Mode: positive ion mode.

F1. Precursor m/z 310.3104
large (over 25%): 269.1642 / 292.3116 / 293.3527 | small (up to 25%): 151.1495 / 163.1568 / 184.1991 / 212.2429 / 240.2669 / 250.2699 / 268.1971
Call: Best ion formula, uncertain: C20H40NO+. Much of the strong signal is not assigned to this ion. tR 63.9 min.

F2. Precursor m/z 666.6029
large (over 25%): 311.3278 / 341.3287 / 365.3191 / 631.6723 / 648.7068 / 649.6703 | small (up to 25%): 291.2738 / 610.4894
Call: The ion is C41H80NO5+. A better scan would help confirm this. Much of the strong signal is not assigned to this ion. tR 63.9 min.

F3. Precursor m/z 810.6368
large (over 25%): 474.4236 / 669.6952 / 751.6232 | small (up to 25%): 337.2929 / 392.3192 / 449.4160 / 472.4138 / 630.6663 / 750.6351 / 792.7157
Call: Best ion formula, uncertain: C47H89NO7P+. Estimated probability 0.53. tR 64.0 min.
Annotated peaks: 751.6232: C45H86NO5P+• | 472.4138: C31H54NO2+

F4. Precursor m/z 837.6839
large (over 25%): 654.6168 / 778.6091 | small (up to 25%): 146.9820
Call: Probably SM 42:1;O2, C47H95N2O6P, as [M+Na]+. Estimated probability 0.83. tR 64.0 min.
Annotated peaks: 778.6091: C44H86NNaO6P+ (loss of C3H9N) | 146.9820: C2H5NaO4P+

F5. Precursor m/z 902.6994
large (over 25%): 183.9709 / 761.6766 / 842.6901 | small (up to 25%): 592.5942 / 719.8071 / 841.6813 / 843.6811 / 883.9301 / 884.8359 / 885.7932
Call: Best ion formula, uncertain: C52H98NNaO7P+. This ion alone may not settle the call. tR 64.0 min.

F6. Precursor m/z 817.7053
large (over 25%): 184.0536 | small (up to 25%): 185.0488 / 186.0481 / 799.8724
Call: Best ion formula, uncertain: C47H96N2O6P+. What was isolated is the M+2 isotope of that ion. tR 64.1 min.

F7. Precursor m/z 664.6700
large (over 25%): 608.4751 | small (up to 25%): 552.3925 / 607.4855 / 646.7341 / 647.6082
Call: Reads as inorganic or metal-containing ion. A better scan would help confirm this. Estimated probability 0.78. tR 64.2 min.

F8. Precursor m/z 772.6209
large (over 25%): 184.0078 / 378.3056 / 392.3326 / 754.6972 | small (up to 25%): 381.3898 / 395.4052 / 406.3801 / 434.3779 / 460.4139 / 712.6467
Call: Tentatively the lipid PC 36:0 (C44H88NO8P, [M+H-H2O]+). Estimated probability 0.56. tR 64.2 min.
Annotated peaks: 460.4139: C30H54NO2+ | 434.3779: C24H53NO3P+ | 392.3326: C28H42N+

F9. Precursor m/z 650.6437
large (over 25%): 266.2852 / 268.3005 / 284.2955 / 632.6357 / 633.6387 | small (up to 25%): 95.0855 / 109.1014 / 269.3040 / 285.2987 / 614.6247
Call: Tentatively the lipid Cer 42:1;O2 (C42H83NO3, [M+H]+). Estimated probability 0.64. tR 64.4 min.
Annotated peaks: 632.6357: C42H82NO2+ (loss of H2O) | 614.6247: C42H80NO+ (loss of 2 H2O) | 284.2955: C18H38NO+ | 268.3005: C18H38N+ | 266.2852: C18H36N+ | 109.1014: C8H13+ | 95.0855: C7H11+

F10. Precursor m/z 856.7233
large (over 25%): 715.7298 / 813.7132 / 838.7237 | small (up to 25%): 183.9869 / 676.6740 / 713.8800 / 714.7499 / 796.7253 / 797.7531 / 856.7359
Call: Best ion formula, uncertain: C50H98NO9+. tR 64.5 min.

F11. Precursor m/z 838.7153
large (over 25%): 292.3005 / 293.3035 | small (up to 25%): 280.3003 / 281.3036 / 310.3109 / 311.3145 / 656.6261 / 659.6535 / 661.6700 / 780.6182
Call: Tentatively the lipid HexCer 44:2;O2 (C50H95NO8, [M+H]+). Estimated probability 0.58. tR 64.5 min.
Annotated peaks: 656.6261: C48H80+• | 310.3109: C20H40NO+ | 292.3005: C20H38N+ | 280.3003: C19H38N+

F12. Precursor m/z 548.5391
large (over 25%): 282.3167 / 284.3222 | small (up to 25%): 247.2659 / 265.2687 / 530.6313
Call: Best ion formula, uncertain: C36H70NO2+. A better scan would help confirm this. Much of the strong signal is not assigned to this ion. tR 64.6 min.

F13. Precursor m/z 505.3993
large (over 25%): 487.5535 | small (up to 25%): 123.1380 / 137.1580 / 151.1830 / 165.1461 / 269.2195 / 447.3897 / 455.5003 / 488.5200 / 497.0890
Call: Best ion formula, uncertain: C30H53N2O4+. A better scan would help confirm this. tR 64.7 min.

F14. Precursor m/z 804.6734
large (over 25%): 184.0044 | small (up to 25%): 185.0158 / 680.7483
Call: Best ion formula, uncertain: C46H93NO7P+. What was isolated is the M+2 isotope of that ion. tR 64.7 min.

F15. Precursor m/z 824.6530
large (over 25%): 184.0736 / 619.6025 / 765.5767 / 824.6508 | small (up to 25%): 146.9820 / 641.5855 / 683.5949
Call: Best ion formula, uncertain: C46H92NNaO7P+. Class: Glycerophospholipids. Estimated probability 0.64. tR 64.8 min.
Annotated peaks: 824.6508: C46H92NNaO7P+ precursor | 765.5767: C43H83NaO7P+ (loss of C3H9N) | 146.9820: C2H5NaO4P+

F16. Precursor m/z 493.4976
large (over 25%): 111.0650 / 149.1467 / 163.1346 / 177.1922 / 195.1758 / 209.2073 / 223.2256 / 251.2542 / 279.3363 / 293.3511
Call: Best ion formula, uncertain: C33H65O2+. A better scan would help confirm this. Much of the strong signal is not assigned to this ion. tR 64.9 min.

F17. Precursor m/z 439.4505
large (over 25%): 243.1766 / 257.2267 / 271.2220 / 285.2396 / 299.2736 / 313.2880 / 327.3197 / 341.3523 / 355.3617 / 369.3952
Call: The ion is C29H59O2+. A better scan would help confirm this. Much of the strong signal is not assigned to this ion. tR 64.9 min.

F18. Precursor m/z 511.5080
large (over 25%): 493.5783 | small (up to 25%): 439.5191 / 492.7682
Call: The ion is C33H67O3+. A better scan would help confirm this. tR 64.9 min.

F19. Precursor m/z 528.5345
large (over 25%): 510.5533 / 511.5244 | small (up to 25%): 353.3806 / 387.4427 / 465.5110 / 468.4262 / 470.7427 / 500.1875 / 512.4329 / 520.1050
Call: Best ion formula, uncertain: C33H70NO3+. A better scan would help confirm this. Much of the strong signal is not assigned to this ion. tR 64.9 min.

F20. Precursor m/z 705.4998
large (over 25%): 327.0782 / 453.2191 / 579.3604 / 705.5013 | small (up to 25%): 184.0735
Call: Best ion formula, uncertain: C45H70O4P+. A better scan would help confirm this. Estimated probability 0.71. tR 65.0 min.
Annotated peaks: 705.5013: C45H70O4P+ precursor | 579.3604: C36H52O4P+ | 453.2191: C27H34O4P+ | 327.0782: C18H16O4P+
Possible structures for C45H69O4P [M+H]+ (probability): tris(4-nonylphenyl) phosphate, CCCCCCCCCc1ccc(OP(=O)(Oc2ccc(CCCCCCCCC)cc2)Oc2ccc(CCCCCCCCC)cc2)cc1 (5%) | tris(2-nonylphenyl) phosphate, CCCCCCCCCc1ccccc1OP(=O)(Oc1ccccc1CCCCCCCCC)Oc1ccccc1CCCCCCCCC (5%) | none of these (90%)

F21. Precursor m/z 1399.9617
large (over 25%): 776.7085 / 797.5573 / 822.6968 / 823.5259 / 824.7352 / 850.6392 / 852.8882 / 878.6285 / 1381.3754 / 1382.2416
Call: Best ion formula, uncertain: C75H142NaO17P2+. Much of the strong signal is not assigned to this ion. tR 65.0 min.

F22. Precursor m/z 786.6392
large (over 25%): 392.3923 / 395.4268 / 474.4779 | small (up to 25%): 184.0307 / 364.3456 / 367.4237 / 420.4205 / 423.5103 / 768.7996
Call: Best ion formula, uncertain: C45H89NO7P+. A better scan would help confirm this. tR 65.1 min.

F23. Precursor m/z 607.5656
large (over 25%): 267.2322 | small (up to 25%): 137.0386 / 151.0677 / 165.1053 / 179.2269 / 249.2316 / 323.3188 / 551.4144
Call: Best ion formula, uncertain: C39H75O4+. tR 65.2 min.
Annotated peaks: 267.2322: C17H31O2+

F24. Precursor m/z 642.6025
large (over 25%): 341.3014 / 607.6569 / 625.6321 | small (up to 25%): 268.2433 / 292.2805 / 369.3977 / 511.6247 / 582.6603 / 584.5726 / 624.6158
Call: Best ion formula, uncertain: C39H80NO5+. tR 65.2 min.

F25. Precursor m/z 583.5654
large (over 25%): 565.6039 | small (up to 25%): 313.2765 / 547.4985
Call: Best ion formula, uncertain: C37H75O4+. A better scan would help confirm this. Much of the strong signal is not assigned to this ion. tR 65.3 min.

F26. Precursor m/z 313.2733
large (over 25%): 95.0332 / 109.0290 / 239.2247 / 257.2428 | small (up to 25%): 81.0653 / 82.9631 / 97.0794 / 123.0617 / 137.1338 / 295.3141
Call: Best ion formula, uncertain: C19H37O3+. A better scan would help confirm this. Much of the strong signal is not assigned to this ion. tR 65.3 min.

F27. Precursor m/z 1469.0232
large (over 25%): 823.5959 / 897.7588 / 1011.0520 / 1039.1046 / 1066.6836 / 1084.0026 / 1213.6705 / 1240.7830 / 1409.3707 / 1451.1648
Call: Best ion formula, uncertain: C81H148NO17P2+. A better scan would help confirm this. tR 65.4 min.

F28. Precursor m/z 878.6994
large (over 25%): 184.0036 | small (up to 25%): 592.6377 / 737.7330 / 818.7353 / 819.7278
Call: Best ion formula, uncertain: C52H97NO7P+. A better scan would help confirm this. Estimated probability 0.70. tR 65.4 min.
Annotated peaks: 592.6377: C40H82NO+

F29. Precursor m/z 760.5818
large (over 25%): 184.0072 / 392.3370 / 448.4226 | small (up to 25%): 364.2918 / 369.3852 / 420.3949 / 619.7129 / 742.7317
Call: Tentatively the lipid PC 34:1 (C42H82NO8P, [M+H]+). A better scan would help confirm this. Estimated probability 0.63. tR 65.5 min.
Annotated peaks: 392.3370: C21H46NO5+

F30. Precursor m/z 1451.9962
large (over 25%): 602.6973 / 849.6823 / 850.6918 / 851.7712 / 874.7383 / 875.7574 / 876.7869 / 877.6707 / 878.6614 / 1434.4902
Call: Best ion formula, uncertain: C81H145O17P2+. This ion alone may not settle the call. Much of the strong signal is not assigned to this ion. tR 65.5 min.

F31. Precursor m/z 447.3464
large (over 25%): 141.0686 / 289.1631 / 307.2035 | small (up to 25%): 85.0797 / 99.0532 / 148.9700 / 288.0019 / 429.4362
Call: Best ion formula, uncertain: C28H47O4+. A better scan would help confirm this. Much of the strong signal is not assigned to this ion. tR 65.5 min.

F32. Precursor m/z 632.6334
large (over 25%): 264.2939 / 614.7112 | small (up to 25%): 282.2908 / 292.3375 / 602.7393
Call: The ion is C42H82NO2+. A better scan would help confirm this. Much of the strong signal is not assigned to this ion. tR 65.6 min.

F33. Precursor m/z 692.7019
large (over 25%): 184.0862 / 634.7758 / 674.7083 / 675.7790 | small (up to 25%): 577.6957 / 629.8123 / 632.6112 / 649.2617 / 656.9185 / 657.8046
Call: Reads as inorganic or metal-containing ion. Estimated probability 0.65. tR 65.6 min.

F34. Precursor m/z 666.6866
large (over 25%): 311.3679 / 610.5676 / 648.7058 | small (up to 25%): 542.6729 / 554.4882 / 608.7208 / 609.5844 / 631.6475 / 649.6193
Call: Reads as inorganic or metal-containing ion. Estimated probability 0.65. tR 65.6 min.

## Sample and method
Sample origin: Homo sapiens
Mass spectrometer: LTQ Orbitrap Velos
This injection: time: 7 hours; material: Calu-3 2B4 cells; treatment: MERS-CoV delta4b mutant infection; method: lipidomics, positive mode
Project: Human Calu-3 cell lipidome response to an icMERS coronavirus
